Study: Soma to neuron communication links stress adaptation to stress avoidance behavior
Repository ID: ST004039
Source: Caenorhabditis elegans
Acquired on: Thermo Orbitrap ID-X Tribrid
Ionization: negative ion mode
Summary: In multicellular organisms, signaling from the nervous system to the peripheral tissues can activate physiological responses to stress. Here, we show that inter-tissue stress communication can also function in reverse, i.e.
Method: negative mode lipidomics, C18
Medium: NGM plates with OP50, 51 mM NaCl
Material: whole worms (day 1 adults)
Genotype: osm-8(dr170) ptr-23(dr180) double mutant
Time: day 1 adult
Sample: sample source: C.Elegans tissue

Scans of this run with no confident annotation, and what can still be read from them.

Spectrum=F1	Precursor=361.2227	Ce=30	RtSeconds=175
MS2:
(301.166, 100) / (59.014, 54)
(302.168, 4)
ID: Composition C18H33O7-; not identified further. This scan alone may not settle the call. The spectrum may be mixed.
Peak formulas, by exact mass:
301.166 C15H25O6- (C3H8O lost)
59.014 C2H3O2-

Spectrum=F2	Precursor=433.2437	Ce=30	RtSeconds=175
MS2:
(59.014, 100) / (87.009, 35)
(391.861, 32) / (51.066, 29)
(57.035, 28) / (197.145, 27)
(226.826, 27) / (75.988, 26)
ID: Ion formula probably C21H37O9-. This ion alone may not settle the call. The spectrum may be mixed.
Peak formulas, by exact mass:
87.009 C3H3O3-
59.014 C2H3O2-
57.035 C3H5O-

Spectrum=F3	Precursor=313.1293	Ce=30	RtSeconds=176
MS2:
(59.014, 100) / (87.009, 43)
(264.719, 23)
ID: Ion formula probably C15H21O7-. The spectrum may be mixed.
Peak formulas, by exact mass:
87.009 C3H3O3-
59.014 C2H3O2-

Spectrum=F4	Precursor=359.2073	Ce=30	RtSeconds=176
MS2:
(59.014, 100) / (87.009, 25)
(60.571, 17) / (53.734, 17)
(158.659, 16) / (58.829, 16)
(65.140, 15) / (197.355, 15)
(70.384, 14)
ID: Composition C18H31O7-; not identified further. The spectrum may be mixed.
Peak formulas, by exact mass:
87.009 C3H3O3-
59.014 C2H3O2-

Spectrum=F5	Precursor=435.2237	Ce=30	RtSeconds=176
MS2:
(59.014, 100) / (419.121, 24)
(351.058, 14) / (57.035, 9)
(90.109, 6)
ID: Ion formula probably C20H35O10-. This scan alone may not settle the call. The spectrum may be mixed.
Peak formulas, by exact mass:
59.014 C2H3O2-
57.035 C3H5O-

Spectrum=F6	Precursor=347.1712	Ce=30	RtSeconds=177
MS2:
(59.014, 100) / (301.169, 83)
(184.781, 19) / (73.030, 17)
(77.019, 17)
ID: Ion formula probably C16H27O8-.

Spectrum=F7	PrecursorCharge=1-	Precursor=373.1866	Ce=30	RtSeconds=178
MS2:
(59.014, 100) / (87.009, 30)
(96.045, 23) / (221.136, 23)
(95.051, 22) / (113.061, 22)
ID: Ion formula probably C18H29O8-.
Peak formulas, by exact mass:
113.061 C6H9O2-
95.051 C6H7O-
87.009 C3H3O3-
59.014 C2H3O2-

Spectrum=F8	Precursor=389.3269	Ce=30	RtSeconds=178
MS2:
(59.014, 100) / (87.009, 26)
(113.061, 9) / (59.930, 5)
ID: Composition C22H45O5-; not identified further. This scan alone may not settle the call. The spectrum may be mixed.
Peak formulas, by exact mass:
113.061 C6H9O2-
87.009 C3H3O3-
59.014 C2H3O2-

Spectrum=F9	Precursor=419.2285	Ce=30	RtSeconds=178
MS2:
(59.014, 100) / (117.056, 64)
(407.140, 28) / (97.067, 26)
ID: Composition C20H35O9-; not identified further. This scan alone may not settle the call. The spectrum may be mixed.
Peak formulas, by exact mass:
117.056 C5H9O3-
97.067 C6H9O-
59.014 C2H3O2-

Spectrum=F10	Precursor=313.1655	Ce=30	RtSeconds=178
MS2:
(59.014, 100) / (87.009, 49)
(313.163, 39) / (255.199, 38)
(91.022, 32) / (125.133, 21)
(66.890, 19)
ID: Ion formula probably C16H25O6-. This scan alone may not settle the call. The spectrum may be mixed.
Peak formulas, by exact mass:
313.163 precursor
125.133 C9H17- (C7H8O6 lost)
87.009 C3H3O3-
59.014 C2H3O2-

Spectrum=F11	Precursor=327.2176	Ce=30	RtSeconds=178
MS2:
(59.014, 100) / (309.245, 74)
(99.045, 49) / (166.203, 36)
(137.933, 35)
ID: Ion formula probably C18H31O5-. The spectrum may be mixed.
Peak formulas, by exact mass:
99.045 C5H7O2-
59.014 C2H3O2-

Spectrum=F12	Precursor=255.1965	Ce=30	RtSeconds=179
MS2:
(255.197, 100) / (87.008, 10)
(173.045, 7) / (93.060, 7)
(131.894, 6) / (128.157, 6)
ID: Ion formula probably C15H27O3-. The spectrum may be mixed.

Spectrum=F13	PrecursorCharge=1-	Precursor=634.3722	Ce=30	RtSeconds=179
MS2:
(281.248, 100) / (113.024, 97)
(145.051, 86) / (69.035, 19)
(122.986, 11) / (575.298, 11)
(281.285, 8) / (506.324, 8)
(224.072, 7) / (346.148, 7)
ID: Ion formula probably C31H57NO10P-.
Peak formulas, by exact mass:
575.298 C28H48O10P- (C3H9N lost)
506.324 C25H49NO7P- (C6H8O3 lost)
281.285 C19H37O-
281.248 C18H33O2-
224.072 C14H10NO2-
145.051 C6H9O4-
122.986 C2H4O4P-
113.024 C5H5O3-
69.035 C4H5O-

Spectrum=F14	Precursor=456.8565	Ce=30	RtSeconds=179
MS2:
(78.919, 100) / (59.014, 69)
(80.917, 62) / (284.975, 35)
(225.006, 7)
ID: Likely inorganic or metal-containing ion.

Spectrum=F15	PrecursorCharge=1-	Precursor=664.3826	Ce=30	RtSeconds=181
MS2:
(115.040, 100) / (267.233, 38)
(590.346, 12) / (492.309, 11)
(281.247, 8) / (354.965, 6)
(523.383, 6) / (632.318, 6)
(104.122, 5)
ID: Probably PC 22:2;O, C30H56NO9P, as [M+CH3COO]-.
Peak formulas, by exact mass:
590.346 C29H53NO9P- (C3H6O2 lost)
492.309 C24H47NO7P- (C8H12O4 lost)
267.233 C17H31O2-
115.040 C5H7O3-

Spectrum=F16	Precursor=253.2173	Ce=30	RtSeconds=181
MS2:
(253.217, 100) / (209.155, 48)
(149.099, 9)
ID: Composition C16H29O2-; not identified further. This scan alone may not settle the call. The spectrum may be mixed.
Peak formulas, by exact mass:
253.217 precursor
209.155 C13H21O2- (C3H8 lost)

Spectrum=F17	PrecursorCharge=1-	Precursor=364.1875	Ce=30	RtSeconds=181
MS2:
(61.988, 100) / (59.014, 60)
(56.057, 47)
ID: Ion formula probably C18H26N3O5-.
Peak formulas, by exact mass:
59.014 C2H3O2-

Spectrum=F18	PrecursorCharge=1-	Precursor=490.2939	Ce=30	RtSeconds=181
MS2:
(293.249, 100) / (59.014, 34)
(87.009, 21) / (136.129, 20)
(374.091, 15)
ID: Ranked ion formulas (unconfirmed): C24H45NO7P- (71% of fragment height). The first would be C24H46NO7P as [M-H]-. Assuming C24H45NO7P-: fragment formulas: 293.249 C19H33O2-, 87.009 C3H3O3-, 59.014 C2H3O2-. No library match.

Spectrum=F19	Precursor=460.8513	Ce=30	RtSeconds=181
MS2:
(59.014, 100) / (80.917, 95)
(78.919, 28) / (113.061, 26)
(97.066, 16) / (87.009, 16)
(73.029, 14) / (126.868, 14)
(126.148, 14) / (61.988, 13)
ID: No confident formula. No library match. The spectrum may be mixed.

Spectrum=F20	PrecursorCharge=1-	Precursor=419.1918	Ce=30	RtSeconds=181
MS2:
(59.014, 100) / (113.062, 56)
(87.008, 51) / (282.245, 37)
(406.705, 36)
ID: Ion formula probably C19H31O10-. The spectrum may be mixed.
Peak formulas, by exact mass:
113.062 C6H9O2-
87.008 C3H3O3-
59.014 C2H3O2-

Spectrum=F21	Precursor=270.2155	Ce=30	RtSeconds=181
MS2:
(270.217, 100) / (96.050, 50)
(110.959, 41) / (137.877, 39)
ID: Ion formula probably C16H29O3-. The selected precursor is its M+1 isotope peak. The spectrum may be mixed.

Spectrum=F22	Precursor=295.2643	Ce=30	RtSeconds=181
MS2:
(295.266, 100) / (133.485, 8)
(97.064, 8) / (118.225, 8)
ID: Composition C19H35O2-; not identified further. This scan alone may not settle the call. The spectrum may be mixed.

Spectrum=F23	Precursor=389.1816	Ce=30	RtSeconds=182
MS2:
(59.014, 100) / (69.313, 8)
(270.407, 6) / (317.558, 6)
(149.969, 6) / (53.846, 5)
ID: Composition C18H29O9-; not identified further. This scan alone may not settle the call. The spectrum may be mixed.
Peak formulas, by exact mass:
59.014 C2H3O2-

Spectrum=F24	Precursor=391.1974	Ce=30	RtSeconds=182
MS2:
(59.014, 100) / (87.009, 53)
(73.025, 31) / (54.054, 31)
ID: Ion formula probably C18H31O9-.
Peak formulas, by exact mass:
87.009 C3H3O3-
59.014 C2H3O2-

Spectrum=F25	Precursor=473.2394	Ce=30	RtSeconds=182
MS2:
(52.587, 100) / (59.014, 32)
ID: Ion formula probably C23H37O10-. This scan alone may not settle the call. The spectrum may be mixed.

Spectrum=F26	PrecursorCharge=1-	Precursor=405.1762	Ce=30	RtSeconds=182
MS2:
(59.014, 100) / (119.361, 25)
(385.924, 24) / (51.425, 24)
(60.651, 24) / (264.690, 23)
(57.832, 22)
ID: Composition C18H29O10-; not identified further. This scan alone may not settle the call. Much of the strong signal is not assigned to this ion. The spectrum may be mixed.

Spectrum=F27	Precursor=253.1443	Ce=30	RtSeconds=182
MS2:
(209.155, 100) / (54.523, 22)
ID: Ion C14H21O4-, likely [M-H]- of C14H22O4; structure open. This scan alone may not settle the call. The spectrum may be mixed.
Structure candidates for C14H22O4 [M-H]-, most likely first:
C=C1C(=O)OC(CCCCCCCC)C1C(=O)O: 0.23
4-methyl-2-octyl-5-oxo-2H-furan-3-carboxylic acid, CCCCCCCCC1OC(=O)C(C)=C1C(=O)O: 0.03
not listed: 0.74
Peak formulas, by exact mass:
209.155 C13H21O2- (CO2 lost)

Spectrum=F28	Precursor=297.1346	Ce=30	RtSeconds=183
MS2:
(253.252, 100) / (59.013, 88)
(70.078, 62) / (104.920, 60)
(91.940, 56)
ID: Ion formula probably C15H21O6-. This scan alone may not settle the call. The spectrum may be mixed.

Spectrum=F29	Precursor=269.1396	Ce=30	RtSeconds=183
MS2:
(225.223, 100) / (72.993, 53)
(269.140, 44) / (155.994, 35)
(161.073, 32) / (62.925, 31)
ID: Ion formula probably C14H21O5-. This scan alone may not settle the call. The spectrum may be mixed.

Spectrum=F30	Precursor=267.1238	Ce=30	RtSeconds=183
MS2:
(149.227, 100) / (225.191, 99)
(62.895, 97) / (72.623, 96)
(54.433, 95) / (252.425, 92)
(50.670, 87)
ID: Ion formula probably C14H19O5-. This ion alone may not settle the call. The spectrum may be mixed.
